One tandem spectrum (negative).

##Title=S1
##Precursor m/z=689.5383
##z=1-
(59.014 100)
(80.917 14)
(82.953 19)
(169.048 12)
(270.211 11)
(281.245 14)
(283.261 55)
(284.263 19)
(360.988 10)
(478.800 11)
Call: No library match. No formula scored well. Small ions: 59.014 C2H3O2-. RT = 11.7 min Collision energy 20.

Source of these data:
Study organism: Mesocricetus auratus
Acquired on: Agilent 6545 QTOF
Sample: material: Brain; chromatography: Reversed phase; Agilent InfinityLab Poroshell 120 EC-C18 (100 x 3mm,2.7um)
Data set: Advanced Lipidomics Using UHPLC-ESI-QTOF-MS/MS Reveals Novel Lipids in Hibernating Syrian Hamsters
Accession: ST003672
